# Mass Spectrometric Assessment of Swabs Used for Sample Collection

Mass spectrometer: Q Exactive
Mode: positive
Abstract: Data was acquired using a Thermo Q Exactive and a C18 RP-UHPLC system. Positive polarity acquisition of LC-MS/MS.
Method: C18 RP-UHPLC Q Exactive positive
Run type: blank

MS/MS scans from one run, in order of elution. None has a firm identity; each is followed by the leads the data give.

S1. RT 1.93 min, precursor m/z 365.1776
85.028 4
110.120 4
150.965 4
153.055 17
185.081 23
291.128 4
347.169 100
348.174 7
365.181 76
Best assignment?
Precursor loses H2O to 347.169. Ranked ion formulas (unconfirmed): C20H29O4S+ (80% of fragment height). Top candidate: [M+H]+ of C20H28O4S. Under C20H29O4S+: assigned ions: 347.169 C20H27O3S+, 185.081 C9H13O4+, 153.055 C8H9O3+.

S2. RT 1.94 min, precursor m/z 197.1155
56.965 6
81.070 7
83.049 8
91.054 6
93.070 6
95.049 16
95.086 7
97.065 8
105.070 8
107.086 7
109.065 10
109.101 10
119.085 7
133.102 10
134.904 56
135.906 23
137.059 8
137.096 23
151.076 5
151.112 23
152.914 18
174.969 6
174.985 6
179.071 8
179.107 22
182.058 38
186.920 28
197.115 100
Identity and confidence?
Low-mass fragments fit 151.112 C10H15O+, 151.076 C9H11O2+, 119.085 C9H11+, 109.101 C8H13+, 109.065 C7H9O+, 107.086 C8H11+, 97.065 C6H9O+, 95.086 C7H11+, 95.049 C6H7O+, 93.070 C7H9+, 91.054 C7H7+, 83.049 C5H7O+.

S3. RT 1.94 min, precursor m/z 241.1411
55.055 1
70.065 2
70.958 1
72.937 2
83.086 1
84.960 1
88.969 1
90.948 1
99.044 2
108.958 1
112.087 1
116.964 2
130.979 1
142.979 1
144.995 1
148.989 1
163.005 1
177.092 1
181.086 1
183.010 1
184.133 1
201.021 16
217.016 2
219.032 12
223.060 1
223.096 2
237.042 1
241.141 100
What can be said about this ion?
Low-mass fragments fit 70.065 C4H8N+.

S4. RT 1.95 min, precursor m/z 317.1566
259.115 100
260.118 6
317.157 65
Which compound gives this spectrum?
Tentative composition C13H26NaO7+. Estimated probability 0.66.
Peak assignments: 259.115 C10H20NaO6+ (loss of C3H6O) | 317.157 C13H26NaO7+ precursor

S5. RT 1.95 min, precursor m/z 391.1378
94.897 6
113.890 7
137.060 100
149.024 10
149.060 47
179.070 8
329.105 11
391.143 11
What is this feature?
Tentative composition C20H23O8+. Estimated probability 0.83.
Peak assignments: 137.060 C8H9O2+ | 149.024 C8H5O3+ | 149.060 C9H9O2+ | 179.070 C10H11O3+ | 391.143 C20H23O8+ precursor

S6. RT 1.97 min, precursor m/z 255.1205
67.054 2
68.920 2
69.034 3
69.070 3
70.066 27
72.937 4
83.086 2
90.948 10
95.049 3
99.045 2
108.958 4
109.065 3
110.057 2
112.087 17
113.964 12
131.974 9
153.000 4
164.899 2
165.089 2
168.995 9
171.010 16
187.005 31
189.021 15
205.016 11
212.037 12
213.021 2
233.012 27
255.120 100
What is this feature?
Low-mass fragments fit 112.087 C5H10N3+, 99.045 C5H7O2+, 83.086 C6H11+, 70.066 C4H8N+, 69.070 C5H9+, 69.034 C4H5O+, 67.054 C5H7+. Often a marker: 70.066 (proline immonium); isomers are possible.

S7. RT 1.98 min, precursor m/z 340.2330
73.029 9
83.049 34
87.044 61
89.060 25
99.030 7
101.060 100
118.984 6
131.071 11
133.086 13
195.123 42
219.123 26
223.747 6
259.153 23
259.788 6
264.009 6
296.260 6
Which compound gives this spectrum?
Tentative composition C15H34NO7+. Estimated probability 0.68.
Peak assignments: 73.029 C3H5O2+ | 83.049 C5H7O+ | 87.044 C4H7O2+ | 89.060 C4H9O2+ | 101.060 C5H9O2+ | 131.071 C6H11O3+ | 133.086 C6H13O3+ | 195.123 C8H19O5+ (loss of C7H15NO2) | 259.153 C13H23O5+ (loss of C2H11NO2)

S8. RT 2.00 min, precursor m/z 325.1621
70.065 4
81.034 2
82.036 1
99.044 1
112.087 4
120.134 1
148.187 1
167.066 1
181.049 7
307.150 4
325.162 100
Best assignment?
Ranked ion formulas (unconfirmed): C13H21N6O4+ (81% of fragment height). Top candidate: [M+H]+ of C13H20N6O4. Under C13H21N6O4+: fragment formulas: 307.150 C13H19N6O3+, 181.049 C9H9O4+, 112.087 C5H10N3+, 99.044 C5H7O2+, 81.034 C5H5O+, 70.065 C4H8N+.

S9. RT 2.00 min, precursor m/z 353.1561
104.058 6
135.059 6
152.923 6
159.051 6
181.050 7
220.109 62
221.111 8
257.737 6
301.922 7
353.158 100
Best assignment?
Tentative composition C16H26NaO7+. A better scan would help confirm this. Estimated probability 0.71.
Peak assignments: 181.050 C9H9O4+ (loss of C7H17NaO3) | 220.109 C13H16O3+• | 353.158 C16H26NaO7+ precursor

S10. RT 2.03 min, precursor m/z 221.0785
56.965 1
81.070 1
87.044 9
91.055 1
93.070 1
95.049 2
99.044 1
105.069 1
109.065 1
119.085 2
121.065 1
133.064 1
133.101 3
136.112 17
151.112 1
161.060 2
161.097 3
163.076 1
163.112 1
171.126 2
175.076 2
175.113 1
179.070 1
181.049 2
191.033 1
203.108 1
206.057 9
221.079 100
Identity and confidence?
Tentative composition C10H14NaO4+. A better scan would help confirm this.

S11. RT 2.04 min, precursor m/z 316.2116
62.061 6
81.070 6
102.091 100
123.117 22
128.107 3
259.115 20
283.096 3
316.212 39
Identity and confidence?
C16H30NO5+; most likely C16H29NO5 as [M+H]+. No structure assigned. Estimated probability 0.89.
Peak assignments: 62.061 C2H8NO+ | 81.070 C6H9+ | 102.091 C5H12NO+ | 123.117 C9H15+ (loss of C7H15NO5) | 316.212 C16H30NO5+ precursor
Ranked candidates for C16H29NO5 [M+H]+: COC(=O)CCC(=O)OCCN1C(C)(C)CC(O)CC1(C)C 11% | CC1(C)CC(OC(=O)CCCC(=O)O)CC(C)(C)N1CCO (in silico) 3% | COC(=O)CCC(=O)OC1CC(C)(C)N(CCO)C(C)(C)C1 (in silico) 3% | something else 83%

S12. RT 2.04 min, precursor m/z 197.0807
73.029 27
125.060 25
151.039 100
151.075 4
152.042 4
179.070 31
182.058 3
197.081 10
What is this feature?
Tentatively beta-Hydroxypropiovanillone, COc1cc(C(=O)CCO)ccc1O (C10H12O4, [M+H]+). Estimated probability 0.58.
Peak assignments: 73.029 C3H5O2+ (loss of C7H8O2) | 125.060 C7H9O2+ (loss of C3H4O2) | 151.039 C8H7O3+ (loss of C2H6O) | 179.070 C10H11O3+ (loss of H2O) | 197.081 C10H13O4+ precursor
Ranked candidates for C10H12O4 [M+H]+: beta-Hydroxypropiovanillone, COc1cc(C(=O)CCO)ccc1O 58% | 3-hydroxy-1-(3-hydroxy-4-methoxyphenyl)propan-1-one, COc1ccc(C(=O)CCO)cc1O 3% | something else 39%

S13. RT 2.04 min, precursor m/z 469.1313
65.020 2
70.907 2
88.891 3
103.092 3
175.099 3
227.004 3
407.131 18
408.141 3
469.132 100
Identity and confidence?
Tentative composition C19H26NaO12+. A better scan would help confirm this. Estimated probability 0.70.
Peak assignments: 227.004 C5H7O10+ | 407.131 C18H24NaO9+ (loss of CH2O3) | 469.132 C19H26NaO12+ precursor
Ranked candidates for C19H26O12 [M+Na]+: COc1cc(OC2OC(COC(=O)CC(C)(O)CC(=O)O)C(O)C(O)C2O)ccc1O 17% | something else 83%

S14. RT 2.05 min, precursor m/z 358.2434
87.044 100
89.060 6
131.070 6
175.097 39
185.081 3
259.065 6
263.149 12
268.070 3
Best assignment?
Low-mass fragments fit 131.070 C6H11O3+, 89.060 C4H9O2+, 87.044 C4H7O2+.

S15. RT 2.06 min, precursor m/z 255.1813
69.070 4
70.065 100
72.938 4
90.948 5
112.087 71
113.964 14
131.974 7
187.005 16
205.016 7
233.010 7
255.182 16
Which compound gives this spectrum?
Tentative composition C12H23N4O2+. Estimated probability 0.64.
Peak assignments: 69.070 C5H9+ (loss of C7H14N4O2) | 70.065 C4H8N+ (loss of C8H15N3O2) | 112.087 C5H10N3+ (loss of C7H13NO2) | 255.182 C12H23N4O2+ precursor

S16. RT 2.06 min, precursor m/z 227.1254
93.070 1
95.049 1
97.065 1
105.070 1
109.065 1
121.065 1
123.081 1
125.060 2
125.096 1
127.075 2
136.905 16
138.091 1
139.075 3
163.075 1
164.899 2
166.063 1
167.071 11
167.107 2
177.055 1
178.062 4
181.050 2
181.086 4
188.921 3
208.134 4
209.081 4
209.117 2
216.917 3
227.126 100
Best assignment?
Not annotated.

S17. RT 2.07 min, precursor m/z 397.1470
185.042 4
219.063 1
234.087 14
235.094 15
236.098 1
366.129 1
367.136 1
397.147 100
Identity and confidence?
Tentatively Dihydrosyringin, COc1cc(CCCO)cc(OC)c1OC1OC(CO)C(O)C(O)C1O or a related isomer (C17H26O9, [M+Na]+). Likely class: Organooxygen compounds. Estimated probability 0.54.
Peak assignments: 185.042 C6H10NaO5+ | 219.063 C10H12NaO4+ (loss of C7H14O5) | 234.087 C11H15NaO4+• | 235.094 C11H16NaO4+ (loss of C6H10O5) | 367.136 C16H24NaO8+ (loss of CH2O) | 397.147 C17H26NaO9+ precursor
Ranked candidates for C17H26O9 [M+Na]+: Dihydrosyringin, COc1cc(CCCO)cc(OC)c1OC1OC(CO)C(O)C(O)C1O 54% | something else 46%

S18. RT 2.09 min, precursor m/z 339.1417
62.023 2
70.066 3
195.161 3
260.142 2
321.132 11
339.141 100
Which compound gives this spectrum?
Precursor loses H2O to 321.132. Low-mass fragments fit 70.066 C4H8N+. Often a marker: 70.066 (proline immonium); isomers are possible.

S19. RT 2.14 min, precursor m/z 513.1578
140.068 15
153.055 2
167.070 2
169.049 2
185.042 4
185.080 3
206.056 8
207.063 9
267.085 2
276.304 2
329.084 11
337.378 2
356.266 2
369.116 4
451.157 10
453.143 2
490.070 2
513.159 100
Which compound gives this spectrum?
C21H30NaO13+; most likely C21H30O13 as [M+Na]+. No structure assigned. Likely class: Saccharolipids. Estimated probability 0.97.
Peak assignments: 153.055 C8H9O3+ | 167.070 C9H11O3+ | 185.042 C6H10NaO5+ | 185.080 C9H13O4+ | 206.056 C9H11NaO4+• | 207.063 C9H12NaO4+ | 267.085 C11H16NaO6+ | 329.084 C12H18NaO9+ (loss of C9H12O4) | 369.116 C15H22NaO9+ (loss of C6H8O4) | 451.157 C20H28NaO10+ (loss of CH2O3) | 513.159 C21H30NaO13+ precursor
Ranked candidates for C21H30O13 [M+Na]+: COc1cc(CO)cc(OC)c1OC1OC(COC(=O)CC(C)(O)CC(=O)O)C(O)C(O)C1O (in silico) 15% | COc1cc(OC2OC(COC(=O)CC(C)(O)CC(=O)O)C(O)C(O)C2O)cc(OC)c1OC (in silico) 6% | something else 79%
